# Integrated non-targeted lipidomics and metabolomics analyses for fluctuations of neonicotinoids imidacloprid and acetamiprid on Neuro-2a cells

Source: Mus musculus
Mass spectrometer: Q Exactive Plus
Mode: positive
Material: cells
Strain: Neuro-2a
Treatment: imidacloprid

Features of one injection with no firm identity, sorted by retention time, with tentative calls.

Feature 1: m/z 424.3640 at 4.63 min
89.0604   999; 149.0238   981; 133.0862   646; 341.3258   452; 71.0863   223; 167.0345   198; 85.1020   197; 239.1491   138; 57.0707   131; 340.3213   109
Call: Likely Laureth-5, CCCCCCCCCCCCOCCOCCOCCOCCOCCO or a close isomer (C22H46O6, [M+NH4]+).
Peak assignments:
340.3213 = C21H42NO2+ loss of CH8O4
239.1491 = C10H23O6+ loss of C12H27N
85.1020 = C6H13+
71.0863 = C5H11+
57.0707 = C4H9+
Possible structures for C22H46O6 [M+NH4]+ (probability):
Laureth-5, CCCCCCCCCCCCOCCOCCOCCOCCOCCO, p=23%
CCCCCCCCCCC(C)OCCOCCOCCOCCOCCO, p=16%
CCCCCCCCCC(CC)OCCOCCOCCOCCOCCO, p=5%
CCCCCCCC(CCCC)OCCOCCOCCOCCOCCO, p=4%
not listed, p=52%

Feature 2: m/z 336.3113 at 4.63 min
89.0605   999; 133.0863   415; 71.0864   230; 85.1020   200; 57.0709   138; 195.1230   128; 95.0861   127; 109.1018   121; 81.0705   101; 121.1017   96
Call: Likely Triethylene Glycol Monododecyl Ether, CCCCCCCCCCCCOCCOCCOCCO or a close isomer (C18H38O4, [M+NH4]+). Likely class: Organooxygen compounds.
Peak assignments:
121.1017 = C9H13+
109.1018 = C8H13+
95.0861 = C7H11+
85.1020 = C6H13+
81.0705 = C6H9+
71.0864 = C5H11+
57.0709 = C4H9+
Possible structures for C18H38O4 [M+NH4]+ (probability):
Triethylene Glycol Monododecyl Ether, CCCCCCCCCCCCOCCOCCOCCO, p=74%
2-[2-[2-(10-methylundecoxy)ethoxy]ethoxy]ethanol, CC(C)CCCCCCCCCOCCOCCOCCO, p=3%
not listed, p=23%

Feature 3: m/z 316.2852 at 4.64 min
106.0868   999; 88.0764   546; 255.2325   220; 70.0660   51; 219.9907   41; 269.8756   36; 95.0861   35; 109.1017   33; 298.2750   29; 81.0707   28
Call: Likely N,N-bis(2-hydroxyethyl)tetradecanamide, CCCCCCCCCCCCCC(=O)N(CCO)CCO or a close isomer (C18H37NO3, [M+H]+).
Peak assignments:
255.2325 = C16H31O2+ loss of C2H7NO
106.0868 = C4H12NO2+
88.0764 = C4H10NO+
70.0660 = C4H8N+
Possible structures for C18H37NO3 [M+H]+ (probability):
N,N-bis(2-hydroxyethyl)tetradecanamide, CCCCCCCCCCCCCC(=O)N(CCO)CCO, p=72%
not listed, p=28%

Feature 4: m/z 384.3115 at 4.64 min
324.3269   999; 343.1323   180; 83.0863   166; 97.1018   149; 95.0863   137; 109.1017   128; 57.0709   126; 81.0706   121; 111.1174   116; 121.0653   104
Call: Ion formula probably C22H42NO4+.
Peak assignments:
121.0653 = C8H9O+
111.1174 = C8H15+
109.1017 = C8H13+
97.1018 = C7H13+
95.0863 = C7H11+
83.0863 = C6H11+
81.0706 = C6H9+
57.0709 = C4H9+

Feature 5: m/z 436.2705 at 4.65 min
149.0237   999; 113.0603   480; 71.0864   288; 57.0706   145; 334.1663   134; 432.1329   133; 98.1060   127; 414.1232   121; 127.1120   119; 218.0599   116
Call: Ion formula probably C24H38NO6+.
Peak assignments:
334.1663 = C18H24NO5+ loss of C6H14O
149.0237 = C8H5O3+
127.1120 = C8H15O+
113.0603 = C6H9O2+
71.0864 = C5H11+
57.0706 = C4H9+

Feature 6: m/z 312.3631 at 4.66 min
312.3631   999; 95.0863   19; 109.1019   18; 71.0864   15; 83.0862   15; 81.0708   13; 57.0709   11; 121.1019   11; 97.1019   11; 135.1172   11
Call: Ion formula C21H46N+; adduct and structure open.

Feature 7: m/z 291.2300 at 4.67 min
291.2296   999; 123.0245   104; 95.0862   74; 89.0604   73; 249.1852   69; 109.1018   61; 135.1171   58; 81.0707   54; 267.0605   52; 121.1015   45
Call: Low-mass fragments fit 109.1018 C8H13+, 95.0862 C7H11+, 89.0604 C4H9O2+, 81.0707 C6H9+. Commonly read as 89.0604 (polyethylene glycol unit), though other structures fit.

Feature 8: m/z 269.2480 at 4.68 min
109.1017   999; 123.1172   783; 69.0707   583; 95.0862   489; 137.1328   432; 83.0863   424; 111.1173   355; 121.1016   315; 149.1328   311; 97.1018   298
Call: C17H33O2+; most likely C17H32O2 as [M+H]+. No structure assigned.
Peak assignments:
137.1328 = C10H17+ loss of C7H16O2
123.1172 = C9H15+ loss of C8H18O2
121.1016 = C9H13+ loss of C8H20O2
111.1173 = C8H15+ loss of C9H18O2
109.1017 = C8H13+ loss of C9H20O2
97.1018 = C7H13+ loss of C10H20O2
95.0862 = C7H11+ loss of C10H22O2
83.0863 = C6H11+ loss of C11H22O2
69.0707 = C5H9+
Possible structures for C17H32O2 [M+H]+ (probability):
CC(O)CC1C(C)(O)CCC2C(C)(C)CCCC21C, p=16%
not listed, p=84%

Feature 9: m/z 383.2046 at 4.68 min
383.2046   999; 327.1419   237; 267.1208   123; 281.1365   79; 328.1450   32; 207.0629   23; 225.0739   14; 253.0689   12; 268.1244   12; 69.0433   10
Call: [M+Na]+ of C18H32O7, probably Tributyl citrate, CCCCOC(=O)CC(O)(CC(=O)OCCCC)C(=O)OCCCC.
Peak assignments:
383.2046 = C18H32NaO7+ precursor
327.1419 = C14H24NaO7+ loss of C4H8
281.1365 = C13H22NaO5+ loss of C5H10O2
267.1208 = C12H20NaO5+ loss of C6H12O2
253.0689 = C10H14NaO6+ loss of C8H18O
225.0739 = C9H14NaO5+ loss of C9H18O2
207.0629 = C9H12NaO4+ loss of C9H20O3
Possible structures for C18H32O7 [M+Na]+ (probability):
Tributyl citrate, CCCCOC(=O)CC(O)(CC(=O)OCCCC)C(=O)OCCCC, p=87%
tris(2-methylpropyl) 2-hydroxypropane-1,2,3-tricarboxylate, CC(C)COC(=O)CC(O)(CC(=O)OCC(C)C)C(=O)OCC(C)C, p=6%
not listed, p=7%

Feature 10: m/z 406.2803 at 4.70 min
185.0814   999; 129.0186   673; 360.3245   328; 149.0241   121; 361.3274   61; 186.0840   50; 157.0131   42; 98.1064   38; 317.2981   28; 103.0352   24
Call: [M+NH4]+ of C20H36O7; a weak lead is CCCCCCOC(=O)C(O)(CC(=O)OCCCC)CC(=O)OCCCC or something close to it.
Peak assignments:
185.0814 = C9H13O4+
157.0131 = C6H5O5+
149.0241 = C8H5O3+
129.0186 = C5H5O4+
Possible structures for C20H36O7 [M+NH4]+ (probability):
CCCCCCOC(=O)C(O)(CC(=O)OCCCC)CC(=O)OCCCC, p=41%
CCCCCCOC(=O)CC(O)(CC(=O)OCCCC)C(=O)OCCCC (in silico), p=7%
not listed, p=52%

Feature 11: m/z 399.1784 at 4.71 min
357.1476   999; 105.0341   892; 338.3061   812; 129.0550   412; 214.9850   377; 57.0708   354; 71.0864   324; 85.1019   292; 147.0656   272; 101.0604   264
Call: Ion formula C18H32KO7+; adduct and structure open. This ion alone may not settle the call.
Peak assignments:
147.0656 = C6H11O4+
129.0550 = C6H9O3+
105.0341 = C7H5O+
101.0604 = C5H9O2+
85.1019 = C6H13+
71.0864 = C5H11+
57.0708 = C4H9+

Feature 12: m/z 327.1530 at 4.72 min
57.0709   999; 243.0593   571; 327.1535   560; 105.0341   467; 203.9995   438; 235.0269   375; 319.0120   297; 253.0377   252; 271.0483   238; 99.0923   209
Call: Low-mass fragments fit 99.0923 C5H11N2+, 57.0709 C4H9+. Formula candidates: C19H23N2OS+, score 0.11.

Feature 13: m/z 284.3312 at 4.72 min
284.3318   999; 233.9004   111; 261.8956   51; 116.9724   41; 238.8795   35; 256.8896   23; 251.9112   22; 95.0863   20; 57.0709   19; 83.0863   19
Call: Likely inorganic or metal-containing ion. This scan alone may not settle the call.

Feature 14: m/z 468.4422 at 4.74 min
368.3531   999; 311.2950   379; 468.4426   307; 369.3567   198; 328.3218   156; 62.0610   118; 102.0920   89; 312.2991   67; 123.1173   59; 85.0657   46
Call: Likely CCCCCCCCCCCCCCCCCC(=O)OCCN1C(C)(C)CC(O)CC1(C)C or a close isomer (C29H57NO3, [M+H]+).
Peak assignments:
468.4426 = C29H58NO3+ precursor
368.3531 = C23H46NO2+ loss of C6H12O
328.3218 = C20H42NO2+ loss of C9H16O
311.2950 = C20H39O2+ loss of C9H19NO
123.1173 = C9H15+
102.0920 = C5H12NO+
85.0657 = C5H9O+
62.0610 = C2H8NO+
Possible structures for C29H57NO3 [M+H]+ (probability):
CCCCCCCCCCCCCCCCCC(=O)OCCN1C(C)(C)CC(O)CC1(C)C, p=70%
not listed, p=30%

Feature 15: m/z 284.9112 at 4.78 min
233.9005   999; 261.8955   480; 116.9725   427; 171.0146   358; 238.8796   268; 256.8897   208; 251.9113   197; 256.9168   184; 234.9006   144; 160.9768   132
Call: Likely inorganic or metal-containing ion.

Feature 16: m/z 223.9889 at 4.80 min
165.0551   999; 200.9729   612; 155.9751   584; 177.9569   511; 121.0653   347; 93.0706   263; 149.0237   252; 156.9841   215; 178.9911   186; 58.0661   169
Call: Unassigned.

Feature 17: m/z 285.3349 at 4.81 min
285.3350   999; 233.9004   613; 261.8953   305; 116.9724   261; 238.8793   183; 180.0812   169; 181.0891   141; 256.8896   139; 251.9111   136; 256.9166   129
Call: Likely inorganic or metal-containing ion.

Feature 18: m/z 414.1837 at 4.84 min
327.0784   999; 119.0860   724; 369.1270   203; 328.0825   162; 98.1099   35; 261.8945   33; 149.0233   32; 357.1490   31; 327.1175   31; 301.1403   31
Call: Mass differences fit C2H7N to 369.1270. Low-mass fragments fit 119.0860 C9H11+.

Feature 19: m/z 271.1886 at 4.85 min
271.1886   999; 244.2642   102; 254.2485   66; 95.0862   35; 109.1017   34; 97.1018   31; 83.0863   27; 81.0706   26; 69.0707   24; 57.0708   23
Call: Low-mass fragments fit 69.0707 C5H9+, 57.0708 C4H9+.

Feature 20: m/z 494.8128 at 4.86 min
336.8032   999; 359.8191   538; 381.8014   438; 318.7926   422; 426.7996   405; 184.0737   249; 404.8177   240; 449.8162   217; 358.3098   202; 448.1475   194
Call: Likely inorganic or metal-containing ion.

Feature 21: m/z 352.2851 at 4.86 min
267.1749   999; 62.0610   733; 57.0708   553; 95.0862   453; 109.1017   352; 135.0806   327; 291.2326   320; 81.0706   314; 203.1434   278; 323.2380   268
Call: C21H38NO3+; most likely C21H37NO3 as [M+H]+. No structure assigned.
Peak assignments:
291.2326 = C19H31O2+ loss of C2H7NO
135.0806 = C9H11O+
109.1017 = C8H13+
95.0862 = C7H11+
81.0706 = C6H9+
62.0610 = C2H8NO+
57.0708 = C4H9+
Possible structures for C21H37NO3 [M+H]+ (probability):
CCCCCc1cc(C)c(CCCCCCCCC(=O)NCCO)o1 (in silico), p=16%
not listed, p=84%

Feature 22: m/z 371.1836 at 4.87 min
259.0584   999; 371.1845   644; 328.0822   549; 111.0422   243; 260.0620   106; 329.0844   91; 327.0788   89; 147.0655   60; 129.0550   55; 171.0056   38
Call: Ion formula probably C20H28NaO5+.
Peak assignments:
371.1845 = C20H28NaO5+ precursor
259.0584 = C12H12NaO5+ loss of C8H16
147.0655 = C6H11O4+
129.0550 = C6H9O3+
111.0422 = C4H8NaO2+

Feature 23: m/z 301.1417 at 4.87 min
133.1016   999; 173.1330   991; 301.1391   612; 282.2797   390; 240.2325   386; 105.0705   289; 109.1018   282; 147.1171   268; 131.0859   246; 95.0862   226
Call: Low-mass fragments fit 173.1330 C13H17+, 147.1171 C11H15+, 133.1016 C10H13+, 131.0859 C10H11+, 109.1018 C8H13+, 105.0705 C8H9+, 95.0862 C7H11+.

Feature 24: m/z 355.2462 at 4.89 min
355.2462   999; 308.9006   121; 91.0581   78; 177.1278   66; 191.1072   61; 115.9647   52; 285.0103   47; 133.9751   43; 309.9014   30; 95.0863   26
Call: Low-mass fragments fit 95.0863 C7H11+.

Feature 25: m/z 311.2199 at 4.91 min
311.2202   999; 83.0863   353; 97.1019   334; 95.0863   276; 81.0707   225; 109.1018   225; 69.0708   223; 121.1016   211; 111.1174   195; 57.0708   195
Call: Ion formula probably C16H32NaO4+.
Peak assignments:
311.2202 = C16H32NaO4+ precursor
121.1016 = C9H13+ loss of C7H19NaO4
111.1174 = C8H15+
109.1018 = C8H13+
97.1019 = C7H13+
95.0863 = C7H11+
83.0863 = C6H11+
81.0707 = C6H9+
69.0708 = C5H9+
57.0708 = C4H9+

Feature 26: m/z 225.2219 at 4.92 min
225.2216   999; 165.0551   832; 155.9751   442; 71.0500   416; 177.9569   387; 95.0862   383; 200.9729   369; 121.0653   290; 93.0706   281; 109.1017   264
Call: C15H29O+; most likely C15H28O as [M+H]+. No structure assigned.

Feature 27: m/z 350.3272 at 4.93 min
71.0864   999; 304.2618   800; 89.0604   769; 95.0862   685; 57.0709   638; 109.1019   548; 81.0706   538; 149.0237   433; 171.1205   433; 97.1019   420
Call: Ion formula probably C19H44NO4+. This ion alone may not settle the call.
Peak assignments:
109.1019 = C8H13+
97.1019 = C7H13+
95.0862 = C7H11+
81.0706 = C6H9+
71.0864 = C5H11+
57.0709 = C4H9+

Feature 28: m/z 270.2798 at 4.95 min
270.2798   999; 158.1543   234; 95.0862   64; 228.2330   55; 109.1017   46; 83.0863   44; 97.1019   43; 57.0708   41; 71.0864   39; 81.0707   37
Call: C17H36NO+; most likely C17H35NO as [M+H]+. No structure assigned.
Peak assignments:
270.2798 = C17H36NO+ precursor
228.2330 = C14H30NO+ loss of C3H6
158.1543 = C9H20NO+ loss of C8H16
109.1017 = C8H13+ loss of C9H23NO
97.1019 = C7H13+ loss of C10H23NO
95.0862 = C7H11+ loss of C10H25NO
83.0863 = C6H11+ loss of C11H25NO
81.0707 = C6H9+ loss of C11H27NO
71.0864 = C5H11+ loss of C12H25NO
57.0708 = C4H9+

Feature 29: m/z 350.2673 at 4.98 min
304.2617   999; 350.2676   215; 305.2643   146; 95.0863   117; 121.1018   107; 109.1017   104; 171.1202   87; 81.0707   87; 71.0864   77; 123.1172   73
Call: Ion formula probably C19H37NNaO3+. This ion alone may not settle the call.
Peak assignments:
350.2676 = C19H37NNaO3+ precursor
304.2617 = C18H35NNaO+ loss of CH2O2
123.1172 = C9H15+
121.1018 = C9H13+
109.1017 = C8H13+
95.0863 = C7H11+
81.0707 = C6H9+
71.0864 = C5H11+

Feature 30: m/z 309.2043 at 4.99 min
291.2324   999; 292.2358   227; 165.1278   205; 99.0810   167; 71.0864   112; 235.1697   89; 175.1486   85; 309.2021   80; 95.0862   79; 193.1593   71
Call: Ion formula probably C16H30NaO4+. This ion alone may not settle the call. Much of the strong signal is not assigned to this ion.

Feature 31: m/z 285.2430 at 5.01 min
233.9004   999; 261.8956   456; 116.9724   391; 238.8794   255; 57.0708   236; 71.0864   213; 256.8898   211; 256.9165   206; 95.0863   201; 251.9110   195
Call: Low-mass fragments fit 95.0863 C7H11+, 71.0864 C5H11+, 57.0708 C4H9+.

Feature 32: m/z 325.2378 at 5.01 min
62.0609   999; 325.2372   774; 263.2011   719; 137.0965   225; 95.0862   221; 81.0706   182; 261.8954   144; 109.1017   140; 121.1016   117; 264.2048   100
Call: Ion formula probably C19H33O4+. The call may need more than this one scan.
Peak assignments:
325.2372 = C19H33O4+ precursor
263.2011 = C17H27O2+ loss of C2H6O2
137.0965 = C9H13O+ loss of C10H20O3
121.1016 = C9H13+
109.1017 = C8H13+
95.0862 = C7H11+
81.0706 = C6H9+

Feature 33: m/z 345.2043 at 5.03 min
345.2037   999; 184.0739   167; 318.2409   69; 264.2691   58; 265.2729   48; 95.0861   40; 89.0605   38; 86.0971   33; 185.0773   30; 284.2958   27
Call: Low-mass fragments fit 95.0861 C7H11+, 89.0605 C4H9O2+, 86.0971 C5H12N+. Commonly read as 89.0605 (polyethylene glycol unit), though other structures fit.

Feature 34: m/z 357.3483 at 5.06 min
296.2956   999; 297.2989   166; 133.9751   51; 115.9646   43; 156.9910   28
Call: Ion formula probably C21H45N2O2+.
Peak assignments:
296.2956 = C19H38NO+ loss of C2H7NO
Possible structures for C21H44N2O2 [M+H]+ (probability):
3-(hexadecanoylamino)-N,N-dimethylpropan-1-amine oxide, CCCCCCCCCCCCCCCC(=O)NCCC[N+](C)(C)[O-], p=43%
not listed, p=57%
